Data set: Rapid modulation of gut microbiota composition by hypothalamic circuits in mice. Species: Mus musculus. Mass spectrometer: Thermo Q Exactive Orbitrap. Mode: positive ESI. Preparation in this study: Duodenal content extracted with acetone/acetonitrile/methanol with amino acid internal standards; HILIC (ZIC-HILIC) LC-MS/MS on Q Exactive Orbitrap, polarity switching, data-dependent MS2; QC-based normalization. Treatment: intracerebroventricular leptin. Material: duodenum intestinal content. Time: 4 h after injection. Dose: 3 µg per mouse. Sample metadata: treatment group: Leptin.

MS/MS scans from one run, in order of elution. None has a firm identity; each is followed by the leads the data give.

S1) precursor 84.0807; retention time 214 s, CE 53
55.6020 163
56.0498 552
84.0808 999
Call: The ion is C5H10N+. A better scan would help confirm this. Confidence 0.98. The spectrum may be mixed.
Ranked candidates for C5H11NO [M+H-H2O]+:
- Isovaleramide, CC(C)CC(N)=O 18%
- N-Butylformamide, CCCCNC=O 4%
- something else 78%
Annotated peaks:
- m/z 56.0498 C3H6N+ loss of C2H4
- m/z 84.0808 precursor

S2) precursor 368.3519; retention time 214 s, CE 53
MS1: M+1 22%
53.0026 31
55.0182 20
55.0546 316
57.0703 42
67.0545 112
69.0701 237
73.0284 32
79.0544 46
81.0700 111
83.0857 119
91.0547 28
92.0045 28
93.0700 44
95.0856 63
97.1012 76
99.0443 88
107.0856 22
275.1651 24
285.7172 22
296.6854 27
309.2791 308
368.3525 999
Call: Tentatively the lipid FA 18:1 ester of choline (C23H46NO2, [M]+). Confidence 0.62.
Annotated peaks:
- m/z 53.0026 C3HO+
- m/z 55.0182 C3H3O+
- m/z 55.0546 C4H7+
- m/z 57.0703 C4H9+
- m/z 67.0545 C5H7+
- m/z 69.0701 C5H9+
- m/z 73.0284 C3H5O2+
- m/z 79.0544 C6H7+
- m/z 81.0700 C6H9+
- m/z 83.0857 C6H11+
- m/z 91.0547 C7H7+
- m/z 93.0700 C7H9+
- m/z 95.0856 C7H11+
- m/z 97.1012 C7H13+
- m/z 99.0443 C5H7O2+
- m/z 107.0856 C8H11+
- m/z 309.2791 C20H37O2+ loss of C3H9N
- m/z 368.3525 precursor

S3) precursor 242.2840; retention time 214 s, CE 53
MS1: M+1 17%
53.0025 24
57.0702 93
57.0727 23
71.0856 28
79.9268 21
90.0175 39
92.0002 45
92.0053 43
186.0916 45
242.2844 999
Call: The ion is C16H36N+.

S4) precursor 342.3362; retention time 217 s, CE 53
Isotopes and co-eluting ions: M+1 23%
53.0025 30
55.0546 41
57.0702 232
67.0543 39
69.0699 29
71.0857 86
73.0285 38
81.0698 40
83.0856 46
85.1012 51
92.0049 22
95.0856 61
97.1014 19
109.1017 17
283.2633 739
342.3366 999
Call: [M]+ of C21H44NO2; probably hexadecanoylcholine, CCCCCCCCCCCCCCCC(=O)OCC[N+](C)(C)C or a near isomer. Confidence 0.70.
Ranked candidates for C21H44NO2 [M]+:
- hexadecanoylcholine, CCCCCCCCCCCCCCCC(=O)OCC[N+](C)(C)C 70%
- something else 30%
Annotated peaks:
- m/z 53.0025 C3HO+
- m/z 55.0546 C4H7+
- m/z 57.0702 C4H9+
- m/z 67.0543 C5H7+
- m/z 71.0857 C5H11+
- m/z 73.0285 C3H5O2+
- m/z 81.0698 C6H9+
- m/z 83.0856 C6H11+
- m/z 85.1012 C6H13+
- m/z 95.0856 C7H11+
- m/z 283.2633 C18H35O2+ loss of C3H9N
- m/z 342.3366 precursor

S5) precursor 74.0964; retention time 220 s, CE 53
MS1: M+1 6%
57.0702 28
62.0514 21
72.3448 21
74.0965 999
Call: The ion is C4H12N+. A better scan would help confirm this.

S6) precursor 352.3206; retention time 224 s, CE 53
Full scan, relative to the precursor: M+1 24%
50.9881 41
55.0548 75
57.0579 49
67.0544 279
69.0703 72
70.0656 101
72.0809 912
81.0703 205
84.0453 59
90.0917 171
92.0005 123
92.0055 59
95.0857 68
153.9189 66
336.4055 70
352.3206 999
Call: Tentatively 2-(dimethylamino)ethyl (9Z,12Z)-octadeca-9,12-dienoate, CCCCCC=CCC=CCCCCCCCC(=O)OCCN(C)C or a related isomer (C22H41NO2, [M+H]+). Confidence 0.54.
Ranked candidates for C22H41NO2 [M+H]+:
- 2-(dimethylamino)ethyl (9Z,12Z)-octadeca-9,12-dienoate, CCCCCC=CCC=CCCCCCCCC(=O)OCCN(C)C 54%
- N-(1-hydroxybutan-2-yl)octadeca-9,12-dienamide, CCCCCC=CCC=CCCCCCCCC(=O)NC(CC)CO 5%
- something else 41%
Annotated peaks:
- m/z 55.0548 C4H7+
- m/z 67.0544 C5H7+
- m/z 69.0703 C5H9+
- m/z 70.0656 C4H8N+
- m/z 72.0809 C4H10N+
- m/z 81.0703 C6H9+
- m/z 84.0453 C4H6NO+
- m/z 90.0917 C4H12NO+
- m/z 95.0857 C7H11+
- m/z 352.3206 precursor

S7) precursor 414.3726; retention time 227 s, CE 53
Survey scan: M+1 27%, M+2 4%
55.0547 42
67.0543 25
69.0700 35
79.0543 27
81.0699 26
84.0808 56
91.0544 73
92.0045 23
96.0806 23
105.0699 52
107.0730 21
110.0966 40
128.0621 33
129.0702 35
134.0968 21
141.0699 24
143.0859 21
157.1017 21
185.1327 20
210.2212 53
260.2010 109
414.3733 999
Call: Best ion formula, uncertain: C28H48NO+. A better scan would help confirm this. Confidence 0.79.
Annotated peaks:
- m/z 55.0547 C4H7+
- m/z 67.0543 C5H7+
- m/z 69.0700 C5H9+
- m/z 79.0543 C6H7+
- m/z 81.0699 C6H9+
- m/z 84.0808 C5H10N+
- m/z 91.0544 C7H7+
- m/z 96.0806 C6H10N+
- m/z 105.0699 C8H9+
- m/z 107.0730 C7H9N+•
- m/z 110.0966 C7H12N+
- m/z 128.0621 C10H8+•
- m/z 129.0702 C10H9+
- m/z 134.0968 C9H12N+
- m/z 141.0699 C11H9+
- m/z 143.0859 C11H11+
- m/z 157.1017 C12H13+
- m/z 185.1327 C14H17+
- m/z 210.2212 C14H28N+
- m/z 260.2010 C17H26NO+
- m/z 414.3733 precursor

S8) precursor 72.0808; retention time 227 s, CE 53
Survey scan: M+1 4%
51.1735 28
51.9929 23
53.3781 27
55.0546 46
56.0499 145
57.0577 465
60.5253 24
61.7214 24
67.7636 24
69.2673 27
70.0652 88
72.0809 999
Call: The ion is C4H10N+. Possibly formed in the source. Confidence 1.00.
Annotated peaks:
- m/z 55.0546 C4H7+ loss of NH3
- m/z 56.0499 C3H6N+ loss of CH4
- m/z 72.0809 precursor

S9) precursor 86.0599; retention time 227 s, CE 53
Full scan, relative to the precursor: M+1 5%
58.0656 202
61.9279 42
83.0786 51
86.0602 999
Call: Best ion formula, uncertain: C4H8NO+. Confidence 0.90.
Ranked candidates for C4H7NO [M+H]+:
- 1,3-dimethylaziridin-2-one, CC1C(=O)N1C 24%
- 3-ethylaziridin-2-one, CCC1NC1=O 5%
- something else 71%
Annotated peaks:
- m/z 58.0656 C3H8N+ loss of CO
- m/z 86.0602 precursor

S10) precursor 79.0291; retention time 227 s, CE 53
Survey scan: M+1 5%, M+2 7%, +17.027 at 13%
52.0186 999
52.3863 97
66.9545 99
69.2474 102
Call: Likely formula C4H2N2 ([M+H]+, ion C4H3N2+). A better scan would help confirm this. Confidence 0.89.
Ranked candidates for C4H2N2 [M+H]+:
- fumaronitrile, N#CC=CC#N 30%
- something else 70%
Annotated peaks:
- m/z 52.0186 C3H2N+ loss of HCN

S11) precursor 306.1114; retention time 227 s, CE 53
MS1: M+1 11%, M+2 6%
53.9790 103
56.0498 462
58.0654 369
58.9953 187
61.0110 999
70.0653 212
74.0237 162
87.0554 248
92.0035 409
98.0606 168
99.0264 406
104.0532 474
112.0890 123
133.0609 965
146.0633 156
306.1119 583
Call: Tentatively N(alpha)-acetyl-methionyl-asparagine, CSCCC(NC(C)=O)C(=O)NC(CC(N)=O)C(=O)O or a related isomer (C11H19N3O5S, [M+H]+). Confidence 0.67.
Ranked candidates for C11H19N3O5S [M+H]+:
- N(alpha)-acetyl-methionyl-asparagine, CSCCC(NC(C)=O)C(=O)NC(CC(N)=O)C(=O)O 67%
- something else 33%
Annotated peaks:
- m/z 56.0498 C3H6N+
- m/z 58.0654 C3H8N+
- m/z 58.9953 C2H3S+
- m/z 61.0110 C2H5S+
- m/z 70.0653 C4H8N+
- m/z 74.0237 C2H4NO2+
- m/z 87.0554 C3H7N2O+
- m/z 98.0606 C5H8NO+
- m/z 99.0264 C5H7S+
- m/z 104.0532 C4H10NS+
- m/z 133.0609 C4H9N2O3+
- m/z 146.0633 C6H12NOS+
- m/z 306.1119 precursor

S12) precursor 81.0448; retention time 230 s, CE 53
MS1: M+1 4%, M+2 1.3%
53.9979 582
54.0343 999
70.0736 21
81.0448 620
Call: Likely formula C4H4N2 ([M+H]+, ion C4H5N2+). Confidence 0.77.
Ranked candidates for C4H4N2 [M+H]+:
- Pyrimidine, c1cncnc1 30%
- Pyrazine, c1cnccn1 12%
- Pyridazine, c1ccnnc1 6%
- something else 52%
Annotated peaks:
- m/z 54.0343 C3H4N+ loss of HCN
- m/z 81.0448 precursor

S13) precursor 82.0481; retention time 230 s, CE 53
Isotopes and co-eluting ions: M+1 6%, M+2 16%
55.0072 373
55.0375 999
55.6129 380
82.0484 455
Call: The ion is C4H5N2+. The selected precursor is its M+1 isotope peak.

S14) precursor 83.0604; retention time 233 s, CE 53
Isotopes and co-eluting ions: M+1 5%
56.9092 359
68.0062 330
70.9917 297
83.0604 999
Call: Best ion formula, uncertain: C4H7N2+.

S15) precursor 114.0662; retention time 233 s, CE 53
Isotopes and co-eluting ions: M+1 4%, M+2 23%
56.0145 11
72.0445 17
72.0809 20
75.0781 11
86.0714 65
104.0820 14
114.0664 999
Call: The ion is C4H8N3O+. Confidence 1.00.
Ranked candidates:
- Creatine, CN(CC(=O)O)C(=N)N as [M+H-H2O]+ 30%
- Creatinine, CN1CC(=O)NC1=N as [M+H]+ 14%
- something else 56%
Annotated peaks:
- m/z 72.0445 C3H6NO+ loss of CH2N2
- m/z 86.0714 C3H8N3+ loss of CO
- m/z 114.0664 precursor

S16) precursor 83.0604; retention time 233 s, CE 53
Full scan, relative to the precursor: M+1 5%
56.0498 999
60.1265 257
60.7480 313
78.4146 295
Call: Tentatively Fomepizole, Cc1cn[nH]c1 (C4H6N2, [M+H]+). A better scan would help confirm this. Confidence 0.60.
Ranked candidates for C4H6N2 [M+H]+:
- Fomepizole, Cc1cn[nH]c1 60%
- 4-methylimidazole, Cc1cnc[nH]1 8%
- something else 32%
Annotated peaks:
- m/z 56.0498 C3H6N+ loss of HCN

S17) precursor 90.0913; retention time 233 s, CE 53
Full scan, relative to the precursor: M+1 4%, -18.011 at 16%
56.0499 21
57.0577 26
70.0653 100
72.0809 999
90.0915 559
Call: Likely Dimethylethanolamine, CN(C)CCO (C4H11NO, [M+H]+). Confidence 0.77.
Ranked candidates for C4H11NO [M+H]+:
- Dimethylethanolamine, CN(C)CCO 77%
- something else 23%
Annotated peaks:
- m/z 72.0809 C4H10N+ loss of H2O
- m/z 90.0915 precursor

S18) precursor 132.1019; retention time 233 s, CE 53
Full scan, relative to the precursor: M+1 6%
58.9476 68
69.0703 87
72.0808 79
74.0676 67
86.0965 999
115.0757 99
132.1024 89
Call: Tentatively Leucine, CC(C)CC(N)C(=O)O or a related isomer (C6H13NO2, [M+H]+). Class: Carboxylic acids and derivatives. Confidence 0.54.
Ranked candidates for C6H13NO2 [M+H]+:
- Leucine, CC(C)CC(N)C(=O)O 28%
- Isoleucine, CCC(C)C(N)C(=O)O 9%
- something else 63%
Annotated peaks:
- m/z 69.0703 C5H9+ loss of CH5NO2
- m/z 72.0808 C4H10N+ loss of C2H4O2
- m/z 86.0965 C5H12N+ loss of CH2O2
- m/z 115.0757 C6H11O2+ loss of NH3
- m/z 132.1024 precursor

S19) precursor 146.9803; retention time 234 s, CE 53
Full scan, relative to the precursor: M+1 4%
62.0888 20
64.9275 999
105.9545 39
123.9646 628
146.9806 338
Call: Likely inorganic or metal-containing ion. Confidence 0.80.

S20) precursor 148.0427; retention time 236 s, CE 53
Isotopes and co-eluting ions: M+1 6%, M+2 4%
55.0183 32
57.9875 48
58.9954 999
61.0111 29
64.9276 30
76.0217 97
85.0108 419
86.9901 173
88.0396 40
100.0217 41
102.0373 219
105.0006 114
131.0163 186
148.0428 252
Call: Likely 2-methyl-1,3-thiazolidine-4-carboxylic acid, CC1NC(C(=O)O)CS1 (C5H9NO2S, [M+H]+). Class: Carboxylic acids and derivatives. Confidence 0.71.
Ranked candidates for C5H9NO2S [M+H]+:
- 2-methyl-1,3-thiazolidine-4-carboxylic acid, CC1NC(C(=O)O)CS1 71%
- something else 29%
Annotated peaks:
- m/z 58.9954 C2H3S+ loss of C3H7NO2
- m/z 76.0217 C2H6NS+ loss of C3H4O2
- m/z 85.0108 C4H5S+ loss of CH5NO2
- m/z 86.9901 C3H3OS+ loss of C2H7NO
- m/z 100.0217 C4H6NS+ loss of CH4O2
- m/z 102.0373 C4H8NS+ loss of CH2O2
- m/z 105.0006 C3H5O2S+ loss of C2H5N
- m/z 131.0163 C5H7O2S+ loss of NH3
- m/z 148.0428 precursor

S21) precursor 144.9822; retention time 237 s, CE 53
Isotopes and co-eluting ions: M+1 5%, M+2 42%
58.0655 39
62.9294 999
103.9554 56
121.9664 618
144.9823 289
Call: Likely inorganic or metal-containing ion. Confidence 0.80.

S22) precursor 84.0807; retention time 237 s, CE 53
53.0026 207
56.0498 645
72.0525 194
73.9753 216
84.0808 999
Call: Likely formula C5H9N ([M+H]+, ion C5H10N+). Confidence 0.77. The spectrum may be mixed.
Ranked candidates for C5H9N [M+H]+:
- Pentanenitrile, CCCCC#N 33%
- 2-Methylbutyronitrile, CCC(C)C#N 3%
- something else 64%
Annotated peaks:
- m/z 56.0498 C3H6N+ loss of C2H4
- m/z 84.0808 precursor
